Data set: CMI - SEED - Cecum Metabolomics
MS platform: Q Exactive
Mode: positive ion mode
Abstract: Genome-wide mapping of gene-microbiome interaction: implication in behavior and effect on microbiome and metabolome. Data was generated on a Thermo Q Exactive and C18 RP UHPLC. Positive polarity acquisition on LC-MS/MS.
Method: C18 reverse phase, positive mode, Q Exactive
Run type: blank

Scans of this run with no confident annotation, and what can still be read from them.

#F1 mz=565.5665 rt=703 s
peak 282.279 / 1.000 = C18H36NO+
peak 310.309 / 0.748 = C20H40NO+
peak 299.306 / 0.254 = C18H39N2O+
peak 281.295 / 0.253 = C18H37N2+
peak 309.325 / 0.229
peak 327.338 / 0.181 = C20H43N2O+
peak 283.283 / 0.073
peak 282.307 / 0.048
peak 311.314 / 0.038
peak 262.310 / 0.033
peak 180.127 / 0.030
Assignment: [M+H]+ of C36H72N2O2; probably N-[2-(hexadecanoylamino)ethyl]octadecanamide, CCCCCCCCCCCCCCCCCC(=O)NCCNC(=O)CCCCCCCCCCCCCCC or a near isomer. (p = 0.73).
Possible structures for C36H72N2O2 [M+H]+ (probability): 73% N-[2-(hexadecanoylamino)ethyl]octadecanamide, CCCCCCCCCCCCCCCCCC(=O)NCCNC(=O)CCCCCCCCCCCCCCC; 27% other

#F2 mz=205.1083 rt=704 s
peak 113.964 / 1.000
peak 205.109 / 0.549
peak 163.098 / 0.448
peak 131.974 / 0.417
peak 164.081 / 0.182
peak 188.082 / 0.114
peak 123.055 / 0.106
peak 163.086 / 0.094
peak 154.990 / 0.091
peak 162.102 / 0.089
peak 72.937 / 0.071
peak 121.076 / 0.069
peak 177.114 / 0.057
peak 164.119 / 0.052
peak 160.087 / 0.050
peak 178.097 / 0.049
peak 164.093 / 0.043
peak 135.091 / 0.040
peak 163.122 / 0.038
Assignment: The ion is C10H13N4O+. This ion alone may not settle the call.

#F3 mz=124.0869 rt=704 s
peak 124.087 / 1.000 = precursor
peak 84.044 / 0.109
peak 83.060 / 0.061 = C4H7N2+ (loss of C2H3N)
peak 107.060 / 0.024 = C6H7N2+ (loss of NH3)
peak 84.056 / 0.021 = C3H6N3+ (loss of C3H4)
peak 82.065 / 0.012 = C5H8N+ (loss of CH2N2)
peak 97.076 / 0.009 = C5H9N2+ (loss of HCN)
peak 96.081 / 0.006
Assignment: The ion is C6H10N3+. Class: Diazines. (p = 1.00)

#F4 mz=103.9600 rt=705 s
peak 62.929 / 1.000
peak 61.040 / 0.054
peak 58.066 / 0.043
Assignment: Reads as inorganic or metal-containing ion. (p = 0.80)

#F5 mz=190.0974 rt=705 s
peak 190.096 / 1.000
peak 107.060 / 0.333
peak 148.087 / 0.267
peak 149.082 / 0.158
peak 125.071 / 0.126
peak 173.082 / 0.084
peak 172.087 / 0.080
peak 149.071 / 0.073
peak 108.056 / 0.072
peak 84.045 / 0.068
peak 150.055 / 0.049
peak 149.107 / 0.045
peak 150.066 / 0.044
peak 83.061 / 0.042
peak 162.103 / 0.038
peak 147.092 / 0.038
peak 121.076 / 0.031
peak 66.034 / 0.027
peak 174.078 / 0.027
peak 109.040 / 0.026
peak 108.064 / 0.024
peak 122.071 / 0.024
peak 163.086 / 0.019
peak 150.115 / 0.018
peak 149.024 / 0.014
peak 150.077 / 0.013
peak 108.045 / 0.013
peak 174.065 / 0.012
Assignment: Losses from the precursor: H2O to 172.087, CO to 162.103, C2H2O to 148.087, HNCO to 147.092.

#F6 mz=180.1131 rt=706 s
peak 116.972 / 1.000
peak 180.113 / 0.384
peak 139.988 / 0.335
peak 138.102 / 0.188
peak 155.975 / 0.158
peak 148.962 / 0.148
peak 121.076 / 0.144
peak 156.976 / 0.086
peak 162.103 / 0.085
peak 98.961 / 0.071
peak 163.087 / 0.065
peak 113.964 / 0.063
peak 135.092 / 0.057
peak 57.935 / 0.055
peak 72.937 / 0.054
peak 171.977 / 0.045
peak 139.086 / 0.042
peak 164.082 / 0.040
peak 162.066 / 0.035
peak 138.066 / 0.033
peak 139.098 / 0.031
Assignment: Tentative composition C9H14N3O+. Much of the strong signal is not assigned to this ion.

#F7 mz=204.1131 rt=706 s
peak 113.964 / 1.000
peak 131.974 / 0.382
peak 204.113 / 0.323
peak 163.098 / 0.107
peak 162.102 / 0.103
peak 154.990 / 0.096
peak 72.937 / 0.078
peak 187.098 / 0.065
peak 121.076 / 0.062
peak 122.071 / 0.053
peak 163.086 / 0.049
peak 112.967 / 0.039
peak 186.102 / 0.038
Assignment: Tentative composition C11H14N3O+. This spectrum alone may not be enough to confirm it. Much of the strong signal is not assigned to this ion.

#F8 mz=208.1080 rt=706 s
peak 149.071 / 1.000 = C8H9N2O+ (loss of C2H5NO)
peak 166.097 / 0.939 = C8H12N3O+ (loss of C2H2O)
peak 208.107 / 0.727 = precursor
peak 117.959 / 0.634
peak 190.097 / 0.564 = C10H12N3O+ (loss of H2O)
peak 150.066 / 0.521 = C7H8N3O+ (loss of C3H6O)
peak 167.092 / 0.405
peak 115.964 / 0.365
peak 149.107 / 0.343 = C9H13N2+ (loss of CHNO2)
peak 165.113 / 0.292
peak 124.087 / 0.281 = C6H10N3+ (loss of C4H4O2)
peak 148.087 / 0.276 = C8H10N3+ (loss of C2H4O2)
peak 149.060 / 0.223 = C9H9O2+ (loss of CH5N3)
peak 135.970 / 0.222
peak 125.071 / 0.222 = C6H9N2O+ (loss of C4H5NO)
peak 125.082 / 0.204
peak 150.103 / 0.172 = C8H12N3+ (loss of C2H2O2)
peak 167.081 / 0.133 = C8H11N2O2+ (loss of C2H3N)
peak 166.109 / 0.129
peak 84.045 / 0.126 = C4H6NO+
peak 108.044 / 0.118 = C6H6NO+
peak 126.066 / 0.105 = C5H8N3O+ (loss of C5H6O)
peak 192.076 / 0.097
peak 83.060 / 0.073 = C4H7N2+
peak 165.078 / 0.067
peak 191.094 / 0.067
peak 191.080 / 0.061
peak 133.975 / 0.061
Assignment: Tentative composition C10H14N3O2+. (p = 0.52).
Possible structures for C10H13N3O2 [M+H]+ (probability): 10% N-(3-acetamido-5-aminophenyl)acetamide, CC(=O)Nc1cc(N)cc(NC(C)=O)c1; 5% N-(3-acetamido-4-aminophenyl)acetamide, CC(=O)Nc1ccc(N)c(NC(C)=O)c1; 3% N-(4-acetamido-3-aminophenyl)acetamide, CC(=O)Nc1ccc(NC(C)=O)c(N)c1; 82% other

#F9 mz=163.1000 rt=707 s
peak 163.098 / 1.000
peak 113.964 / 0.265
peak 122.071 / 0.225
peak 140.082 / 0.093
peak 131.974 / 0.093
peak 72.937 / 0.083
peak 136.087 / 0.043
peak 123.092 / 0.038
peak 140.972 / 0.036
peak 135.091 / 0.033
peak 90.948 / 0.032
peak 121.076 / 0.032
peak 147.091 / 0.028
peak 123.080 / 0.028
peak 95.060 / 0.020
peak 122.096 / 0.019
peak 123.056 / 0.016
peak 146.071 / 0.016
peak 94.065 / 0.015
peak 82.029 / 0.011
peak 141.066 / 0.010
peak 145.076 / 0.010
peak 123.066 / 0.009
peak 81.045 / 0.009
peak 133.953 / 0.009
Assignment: No confident match or formula.

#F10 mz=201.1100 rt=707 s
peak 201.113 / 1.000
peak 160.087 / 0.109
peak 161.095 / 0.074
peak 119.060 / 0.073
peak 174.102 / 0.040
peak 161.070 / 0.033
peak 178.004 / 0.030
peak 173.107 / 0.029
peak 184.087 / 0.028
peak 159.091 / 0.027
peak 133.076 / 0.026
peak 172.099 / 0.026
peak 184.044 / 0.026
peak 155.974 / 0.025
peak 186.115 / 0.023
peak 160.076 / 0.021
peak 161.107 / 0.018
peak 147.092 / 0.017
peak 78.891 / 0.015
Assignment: Ranked ion formulas (unconfirmed): C9H14N4Na+ 0.09.

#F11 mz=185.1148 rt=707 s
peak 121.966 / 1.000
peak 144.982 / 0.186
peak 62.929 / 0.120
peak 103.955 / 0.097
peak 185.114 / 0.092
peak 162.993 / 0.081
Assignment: Reads as inorganic or metal-containing ion. (p = 0.80)

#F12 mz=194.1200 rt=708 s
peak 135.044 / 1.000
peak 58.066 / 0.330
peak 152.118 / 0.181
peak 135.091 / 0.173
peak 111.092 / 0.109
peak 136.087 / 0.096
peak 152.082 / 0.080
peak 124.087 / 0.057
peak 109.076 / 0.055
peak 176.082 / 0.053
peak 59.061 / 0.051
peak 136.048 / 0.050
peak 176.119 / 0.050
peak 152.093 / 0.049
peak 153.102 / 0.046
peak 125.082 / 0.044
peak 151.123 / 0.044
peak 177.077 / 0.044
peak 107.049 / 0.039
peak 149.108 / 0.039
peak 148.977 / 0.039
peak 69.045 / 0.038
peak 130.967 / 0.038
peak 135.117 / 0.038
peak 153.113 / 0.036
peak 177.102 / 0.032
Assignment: No confident match or formula.

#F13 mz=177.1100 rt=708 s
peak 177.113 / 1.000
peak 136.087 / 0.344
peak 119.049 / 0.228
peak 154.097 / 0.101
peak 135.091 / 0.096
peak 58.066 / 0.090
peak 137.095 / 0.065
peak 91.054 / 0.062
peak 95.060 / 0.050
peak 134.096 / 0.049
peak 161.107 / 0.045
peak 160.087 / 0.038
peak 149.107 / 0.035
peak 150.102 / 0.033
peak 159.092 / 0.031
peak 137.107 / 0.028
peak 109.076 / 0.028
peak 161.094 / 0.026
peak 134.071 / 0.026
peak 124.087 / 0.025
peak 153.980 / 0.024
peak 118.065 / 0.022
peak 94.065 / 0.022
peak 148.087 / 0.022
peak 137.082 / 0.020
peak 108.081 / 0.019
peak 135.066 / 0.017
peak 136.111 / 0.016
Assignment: No annotation.

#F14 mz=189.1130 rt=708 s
peak 189.113 / 1.000 = precursor
peak 172.087 / 0.286 = C10H10N3+ (loss of NH3)
peak 148.087 / 0.211 = C8H10N3+ (loss of C2H3N)
peak 123.964 / 0.134
peak 148.977 / 0.128
peak 165.985 / 0.121
peak 138.993 / 0.078
peak 164.991 / 0.077
peak 149.082 / 0.067 = C7H9N4+ (loss of C3H4)
peak 107.061 / 0.061 = C6H7N2+ (loss of C4H6N2)
peak 106.905 / 0.060
peak 147.091 / 0.060 = C9H11N2+ (loss of CH2N2)
peak 173.081 / 0.054 = C9H9N4+ (loss of CH4)
peak 147.931 / 0.037
peak 149.071 / 0.034
peak 149.107 / 0.028 = C9H13N2+ (loss of CN2)
peak 162.102 / 0.028 = C9H12N3+ (loss of HCN)
peak 124.960 / 0.027
peak 108.055 / 0.026 = C5H6N3+ (loss of C5H7N)
peak 167.024 / 0.026
peak 64.928 / 0.022
peak 171.092 / 0.022
peak 146.980 / 0.021
peak 161.107 / 0.021
peak 175.111 / 0.021
peak 124.968 / 0.020
peak 149.094 / 0.015
peak 173.107 / 0.013
Assignment: The ion is C10H13N4+. This scan alone may not settle the call. (p = 0.97)

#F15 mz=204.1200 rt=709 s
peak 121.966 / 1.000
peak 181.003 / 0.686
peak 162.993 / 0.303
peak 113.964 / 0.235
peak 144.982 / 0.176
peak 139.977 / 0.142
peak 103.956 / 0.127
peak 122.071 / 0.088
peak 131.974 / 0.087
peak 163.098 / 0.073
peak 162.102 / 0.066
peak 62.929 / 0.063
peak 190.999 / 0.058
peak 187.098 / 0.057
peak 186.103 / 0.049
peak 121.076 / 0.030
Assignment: Not annotated.
